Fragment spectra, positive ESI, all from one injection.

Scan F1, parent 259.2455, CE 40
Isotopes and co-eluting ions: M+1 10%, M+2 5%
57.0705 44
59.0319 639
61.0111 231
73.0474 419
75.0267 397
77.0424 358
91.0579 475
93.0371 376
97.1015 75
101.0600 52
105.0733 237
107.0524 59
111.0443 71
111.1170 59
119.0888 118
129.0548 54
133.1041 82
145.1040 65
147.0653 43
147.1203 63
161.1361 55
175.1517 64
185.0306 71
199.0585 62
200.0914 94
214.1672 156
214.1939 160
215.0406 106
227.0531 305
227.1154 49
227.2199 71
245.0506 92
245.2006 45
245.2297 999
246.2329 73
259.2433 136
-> No confident formula. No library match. Retention time: 655 s.

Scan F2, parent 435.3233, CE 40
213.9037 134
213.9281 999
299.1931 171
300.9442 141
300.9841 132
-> Tentative composition C28H44NaO2+. The spectrum may be mixed. Retention time: 655 s.

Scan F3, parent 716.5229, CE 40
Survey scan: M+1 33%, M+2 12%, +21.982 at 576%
98.0603 82 C5H8NO+
184.0743 194 C5H15NO4P+
205.8974 63
300.8825 48
300.9458 143
300.9926 95
306.2792 999 C20H36NO+
307.2837 78
318.8523 49
-> Tentative composition C39H75NO8P+. Class: Glycerophospholipids. Retention time: 655 s.

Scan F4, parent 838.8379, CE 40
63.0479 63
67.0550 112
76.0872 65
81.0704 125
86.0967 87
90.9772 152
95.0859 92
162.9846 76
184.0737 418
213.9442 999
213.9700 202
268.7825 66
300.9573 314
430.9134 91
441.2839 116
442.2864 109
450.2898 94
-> By mass alone: 95.0859 C7H11+, 86.0967 C5H12N+, 81.0704 C6H9+, 76.0872 C2H10N3+, 67.0550 C5H7+. No confident formula. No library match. The spectrum may be mixed. Retention time: 655 s.

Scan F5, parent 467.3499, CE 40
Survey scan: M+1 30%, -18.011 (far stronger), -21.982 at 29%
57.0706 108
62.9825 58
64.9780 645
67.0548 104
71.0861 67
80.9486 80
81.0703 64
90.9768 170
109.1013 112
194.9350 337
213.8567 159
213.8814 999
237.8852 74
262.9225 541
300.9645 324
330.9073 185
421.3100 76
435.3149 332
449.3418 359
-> Mass differences fit H2O to 449.3418. By mass alone: 109.1013 C8H13+, 81.0703 C6H9+, 71.0861 C5H11+, 67.0548 C5H7+, 57.0706 C4H9+. No confident formula. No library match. Retention time: 656 s.

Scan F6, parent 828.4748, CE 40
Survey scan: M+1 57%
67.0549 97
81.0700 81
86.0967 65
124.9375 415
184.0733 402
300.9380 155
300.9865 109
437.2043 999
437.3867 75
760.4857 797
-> By mass alone: 86.0967 C5H12N+, 81.0700 C6H9+, 67.0549 C5H7+. No confident formula. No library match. Retention time: 656 s.

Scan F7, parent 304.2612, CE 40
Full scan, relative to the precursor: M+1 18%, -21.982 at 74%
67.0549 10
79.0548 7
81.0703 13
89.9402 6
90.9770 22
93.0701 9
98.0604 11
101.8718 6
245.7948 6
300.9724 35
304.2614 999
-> Tentative composition C18H35NNaO+. Possibly formed in the source. Retention time: 656 s.

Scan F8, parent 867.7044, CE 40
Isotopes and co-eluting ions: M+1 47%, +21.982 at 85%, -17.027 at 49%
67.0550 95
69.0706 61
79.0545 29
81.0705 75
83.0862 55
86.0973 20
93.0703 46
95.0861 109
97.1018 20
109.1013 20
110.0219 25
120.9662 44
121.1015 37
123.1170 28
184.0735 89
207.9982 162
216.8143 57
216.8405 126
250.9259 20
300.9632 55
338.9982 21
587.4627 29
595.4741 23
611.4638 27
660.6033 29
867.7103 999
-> By mass alone: 123.1170 C9H15+, 121.1015 C9H13+, 109.1013 C8H13+, 97.1018 C7H13+, 95.0861 C7H11+, 93.0703 C7H9+, 86.0973 C5H12N+, 83.0862 C6H11+, 81.0705 C6H9+, 79.0545 C6H7+, 69.0706 C5H9+, 67.0550 C5H7+. No confident formula. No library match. Retention time: 656 s.

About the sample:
Organism: Triticum aestivum
Mass spectrometer: Thermo Q Exactive HF-X Orbitrap
Material: grain
Strain: Zhoumai 22
Method: positive polarity, C18
Extract: 80% methanol
Run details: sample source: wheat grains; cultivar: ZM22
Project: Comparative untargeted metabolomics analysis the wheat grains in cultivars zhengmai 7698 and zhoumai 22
